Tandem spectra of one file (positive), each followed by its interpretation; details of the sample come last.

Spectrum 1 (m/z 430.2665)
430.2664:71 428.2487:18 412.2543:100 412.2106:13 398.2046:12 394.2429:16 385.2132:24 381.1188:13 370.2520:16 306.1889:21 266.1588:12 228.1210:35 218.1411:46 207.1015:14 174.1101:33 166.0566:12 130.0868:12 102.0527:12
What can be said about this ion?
Precursor loses H2O to 412.2543, 2 H2O to 394.2429. Formula: undetermined. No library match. Retention 148 s.

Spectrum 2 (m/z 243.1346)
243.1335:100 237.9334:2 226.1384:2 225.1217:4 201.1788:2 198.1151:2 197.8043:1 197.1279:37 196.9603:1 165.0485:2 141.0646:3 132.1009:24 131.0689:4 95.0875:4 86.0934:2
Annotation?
Ion C11H19N2O4+, likely [M+H]+ of C11H18N2O4; structure open. Estimated probability 0.86. Retention 143 s.
Fragment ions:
  131.0689 C6H11O3+
  132.1009 C6H14NO2+
  141.0646 C6H9N2O2+
  197.1279 C10H17N2O2+
  225.1217 C11H17N2O3+
  243.1335 precursor
Ranked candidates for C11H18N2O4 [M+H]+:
  Pyroglutamylleucine, CC(C)CC(NC(=O)C1CCC(=O)N1)C(=O)O, p=0.35
  2-[(5-oxopyrrolidine-2-carbonyl)amino]hexanoic acid, CCCCC(NC(=O)C1CCC(=O)N1)C(=O)O, p=0.06
  PyroglutamylIsoleucine, CCC(C)C(NC(=O)C1CCC(=O)N1)C(=O)O, p=0.05
  not listed, p=0.54

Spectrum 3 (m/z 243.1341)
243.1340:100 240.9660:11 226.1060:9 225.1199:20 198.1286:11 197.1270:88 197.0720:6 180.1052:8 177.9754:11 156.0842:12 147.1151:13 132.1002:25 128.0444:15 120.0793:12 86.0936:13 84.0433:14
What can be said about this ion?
Ion C11H19N2O4+, likely [M+H]+ of C11H18N2O4; structure open. A better scan would help confirm this. Estimated probability 0.88. Retention 146 s.
Fragment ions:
  84.0433 C4H6NO+
  120.0793 C8H10N+
  132.1002 C6H14NO2+
  197.1270 C10H17N2O2+
  226.1060 C11H16NO4+
  243.1340 precursor
Ranked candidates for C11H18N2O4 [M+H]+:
  Pyroglutamylleucine, CC(C)CC(NC(=O)C1CCC(=O)N1)C(=O)O, p=0.36
  PyroglutamylIsoleucine, CCC(C)C(NC(=O)C1CCC(=O)N1)C(=O)O, p=0.17
  2-[(5-oxopyrrolidine-2-carbonyl)amino]hexanoic acid, CCCCC(NC(=O)C1CCC(=O)N1)C(=O)O, p=0.10
  not listed, p=0.37

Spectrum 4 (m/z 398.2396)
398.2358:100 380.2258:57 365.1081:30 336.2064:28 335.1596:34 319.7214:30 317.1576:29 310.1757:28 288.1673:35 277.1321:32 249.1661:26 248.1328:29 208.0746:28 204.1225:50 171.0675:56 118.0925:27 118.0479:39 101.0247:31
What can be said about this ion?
Tentative composition C17H36NO9+. A better scan would help confirm this. Retention 145 s.

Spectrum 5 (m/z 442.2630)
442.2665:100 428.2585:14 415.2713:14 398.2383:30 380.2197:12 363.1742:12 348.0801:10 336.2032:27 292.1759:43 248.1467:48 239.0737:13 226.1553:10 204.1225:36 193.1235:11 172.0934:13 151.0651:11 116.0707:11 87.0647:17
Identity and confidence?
Ion C19H40NO10+, likely [M+H]+ of C19H39NO10; structure open. A better scan would help confirm this. Estimated probability 0.75. Retention 148 s.
Fragment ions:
  116.0707 C5H10NO2+
  193.1235 C12H17O2+
  204.1225 C9H18NO4+
  239.0737 C8H15O8+
  248.1467 C11H22NO5+
  292.1759 C13H26NO6+
  336.2032 C15H30NO7+
  398.2383 C17H36NO9+
  442.2665 precursor
Ranked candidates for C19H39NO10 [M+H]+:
  O=CN(CCOCCOCCOCCO)CCOCCOCCOCCOCCO (in silico), p=0.13
  not listed, p=0.87

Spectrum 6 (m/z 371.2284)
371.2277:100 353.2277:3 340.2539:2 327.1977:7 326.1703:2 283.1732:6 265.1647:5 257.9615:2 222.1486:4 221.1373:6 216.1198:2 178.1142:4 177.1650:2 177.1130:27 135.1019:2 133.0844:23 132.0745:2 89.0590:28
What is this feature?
Likely Octaethylene glycol, OCCOCCOCCOCCOCCOCCOCCOCCO (C16H34O9, [M+H]+). Estimated probability 0.79. Retention 147 s.
Fragment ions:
  89.0590 C4H9O2+ (*CCOCCO)
  133.0844 C6H13O3+ (*CCOCCOCCO)
  135.1019 C6H15O3+ (*CCOCCOCCO)
  177.1130 C8H17O4+ (*CCOCCOCCOCCO)
  177.1650 C13H21+
  221.1373 C10H21O5+ (*CCOCCOCCOCCOCCO)
  265.1647 C12H25O6+ (*CCOCCOCCOCCOCCOCCO)
  283.1732 C12H27O7+ (*OCCOCCOCCOCCOCCOCCO)
  327.1977 C14H31O8+
  371.2277 precursor
Ranked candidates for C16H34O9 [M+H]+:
  Octaethylene glycol, OCCOCCOCCOCCOCCOCCOCCOCCO, p=0.79
  not listed, p=0.21

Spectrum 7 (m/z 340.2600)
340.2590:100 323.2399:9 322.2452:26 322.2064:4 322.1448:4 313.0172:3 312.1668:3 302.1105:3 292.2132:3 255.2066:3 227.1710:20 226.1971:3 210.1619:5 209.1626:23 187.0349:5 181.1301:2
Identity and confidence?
Ion C18H34N3O3+, likely [M+H]+ of C18H33N3O3; structure open. A better scan would help confirm this. Estimated probability 0.77. Retention 146 s.
Fragment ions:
  209.1626 C12H21N2O+
  255.2066 C14H27N2O2+
  322.2452 C18H32N3O2+
  340.2590 precursor
Ranked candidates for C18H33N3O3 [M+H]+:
  O=C1CCCCCNC(=O)CCCCCNC(=O)CCCCCN1, p=0.35
  1-[4,6-bis(1-hydroxypentyl)-1,3,5-triazin-2-yl]pentan-1-ol, CCCCC(O)c1nc(C(O)CCCC)nc(C(O)CCCC)n1, p=0.03
  not listed, p=0.62

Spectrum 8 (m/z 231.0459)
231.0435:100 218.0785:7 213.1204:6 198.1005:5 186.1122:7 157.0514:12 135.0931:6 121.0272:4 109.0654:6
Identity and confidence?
Tentative composition C16H7O2+. Possibly formed in the source. Retention 144 s.

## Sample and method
Species: Homo sapiens
Acquired on: maXis
Preparation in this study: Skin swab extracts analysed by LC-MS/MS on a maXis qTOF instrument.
Study design: Skin swab extracts from human subjects, including lesions, were analysed by LC-MS/MS for untargeted metabolomics. Swabs were arranged on two plates, with blanks, pooled QCs, saline and lotion controls.
Material: skin swab extract
Dataset: skin swabs
Repository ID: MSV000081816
